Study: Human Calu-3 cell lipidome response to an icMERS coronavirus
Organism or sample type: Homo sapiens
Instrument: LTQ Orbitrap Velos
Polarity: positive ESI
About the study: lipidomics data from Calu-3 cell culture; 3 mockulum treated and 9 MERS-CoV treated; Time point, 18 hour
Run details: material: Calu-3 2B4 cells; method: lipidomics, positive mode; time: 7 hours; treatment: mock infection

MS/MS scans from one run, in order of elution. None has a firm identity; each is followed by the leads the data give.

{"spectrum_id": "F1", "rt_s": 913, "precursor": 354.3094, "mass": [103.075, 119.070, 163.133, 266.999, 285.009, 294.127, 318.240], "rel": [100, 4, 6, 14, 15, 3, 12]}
Reads as siloxane background ion. This scan alone may not settle the call.

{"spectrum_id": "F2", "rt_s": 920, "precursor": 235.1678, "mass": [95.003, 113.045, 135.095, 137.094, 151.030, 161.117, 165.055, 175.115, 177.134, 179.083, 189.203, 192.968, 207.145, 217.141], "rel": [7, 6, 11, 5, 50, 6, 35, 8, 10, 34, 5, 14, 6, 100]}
Ion formula probably C15H23O2+. This scan alone may not settle the call. Some main peaks are unassigned, so the spectrum may be mixed.

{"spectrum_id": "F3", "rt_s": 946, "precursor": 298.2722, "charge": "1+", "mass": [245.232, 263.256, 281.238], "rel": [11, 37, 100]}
Ion formula probably C18H36NO2+. This scan alone may not settle the call. Some main peaks are unassigned, so the spectrum may be mixed.

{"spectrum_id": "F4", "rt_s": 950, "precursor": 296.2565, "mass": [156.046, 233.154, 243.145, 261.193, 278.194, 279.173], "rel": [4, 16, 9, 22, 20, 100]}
Composition C18H34NO2+; not identified further. This scan alone may not settle the call. Some main peaks are unassigned, so the spectrum may be mixed.

{"spectrum_id": "F5", "rt_s": 968, "precursor": 973.5816, "charge": "1+", "mass": [263.031, 319.148, 375.198, 431.245, 487.331], "rel": [5, 10, 59, 47, 100], "ion": ["", "C25H19+", "", "C22H41O4P2+", ""]}
Ion formula probably C58H87O8P2+. This scan alone may not settle the call.
Ranked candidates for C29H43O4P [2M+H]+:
  CC(C)(C)c1cc2c(c(C(C)(C)C)c1)OP(=O)(O)Oc1c(cc(C(C)(C)C)cc1C(C)(C)C)C2 30%
  not listed 70%

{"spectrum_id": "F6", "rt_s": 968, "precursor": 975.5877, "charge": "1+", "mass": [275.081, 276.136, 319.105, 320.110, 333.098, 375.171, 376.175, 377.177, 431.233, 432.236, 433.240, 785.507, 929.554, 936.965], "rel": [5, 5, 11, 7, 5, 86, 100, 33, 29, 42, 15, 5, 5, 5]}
Ion formula probably C58H87O8P2+. The selected precursor is its M+2 isotope peak.

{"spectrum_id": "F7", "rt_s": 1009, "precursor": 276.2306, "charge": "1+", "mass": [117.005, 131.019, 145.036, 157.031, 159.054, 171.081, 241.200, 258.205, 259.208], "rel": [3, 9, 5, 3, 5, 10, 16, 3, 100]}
Ion formula probably C18H30NO+.

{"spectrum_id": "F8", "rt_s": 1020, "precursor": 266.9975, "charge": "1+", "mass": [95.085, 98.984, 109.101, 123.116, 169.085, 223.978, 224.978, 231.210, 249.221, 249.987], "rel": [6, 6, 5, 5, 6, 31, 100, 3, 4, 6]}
No confident formula. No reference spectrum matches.

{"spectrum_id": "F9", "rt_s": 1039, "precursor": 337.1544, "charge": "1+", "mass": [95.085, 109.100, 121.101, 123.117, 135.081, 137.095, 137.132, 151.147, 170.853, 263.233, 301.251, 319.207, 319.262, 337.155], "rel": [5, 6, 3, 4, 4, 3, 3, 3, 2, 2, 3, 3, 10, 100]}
Low-mass fragments fit 151.147 C11H19+, 137.132 C10H17+, 123.117 C9H15+, 121.101 C9H13+, 109.100 C8H13+, 95.085 C7H11+. No confident formula. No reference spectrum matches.

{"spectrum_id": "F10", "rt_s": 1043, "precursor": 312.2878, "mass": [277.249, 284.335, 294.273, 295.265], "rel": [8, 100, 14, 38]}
Ion formula probably C19H38NO2+. Some main peaks are unassigned, so the spectrum may be mixed.

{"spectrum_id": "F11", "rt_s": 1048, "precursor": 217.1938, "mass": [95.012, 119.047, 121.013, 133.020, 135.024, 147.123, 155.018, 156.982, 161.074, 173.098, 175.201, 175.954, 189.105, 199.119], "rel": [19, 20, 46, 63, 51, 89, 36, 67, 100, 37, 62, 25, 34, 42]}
Composition C16H25+; not identified further. This scan alone may not settle the call. Some main peaks are unassigned, so the spectrum may be mixed.

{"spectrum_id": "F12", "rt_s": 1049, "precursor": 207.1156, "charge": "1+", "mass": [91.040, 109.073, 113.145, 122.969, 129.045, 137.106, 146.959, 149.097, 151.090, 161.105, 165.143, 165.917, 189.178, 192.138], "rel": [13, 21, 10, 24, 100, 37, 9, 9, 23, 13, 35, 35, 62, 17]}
Composition C16H15+; not identified further. This scan alone may not settle the call. Some main peaks are unassigned, so the spectrum may be mixed.

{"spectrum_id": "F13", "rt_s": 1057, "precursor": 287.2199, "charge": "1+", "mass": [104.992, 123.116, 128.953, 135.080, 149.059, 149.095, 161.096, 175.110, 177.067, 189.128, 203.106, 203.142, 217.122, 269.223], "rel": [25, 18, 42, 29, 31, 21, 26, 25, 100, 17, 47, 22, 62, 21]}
Ion formula probably C16H31O4+. This scan alone may not settle the call.

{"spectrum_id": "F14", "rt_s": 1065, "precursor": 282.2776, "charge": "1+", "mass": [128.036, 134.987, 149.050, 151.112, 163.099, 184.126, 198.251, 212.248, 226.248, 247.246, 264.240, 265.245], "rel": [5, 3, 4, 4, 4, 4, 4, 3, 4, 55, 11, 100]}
Composition C18H36NO+; not identified further. This scan alone may not settle the call. Some main peaks are unassigned, so the spectrum may be mixed.

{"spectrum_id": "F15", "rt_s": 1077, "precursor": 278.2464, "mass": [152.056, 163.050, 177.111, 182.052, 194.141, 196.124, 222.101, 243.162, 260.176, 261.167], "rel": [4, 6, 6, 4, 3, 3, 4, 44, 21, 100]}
Composition C18H32NO+; not identified further. This scan alone may not settle the call. Some main peaks are unassigned, so the spectrum may be mixed.
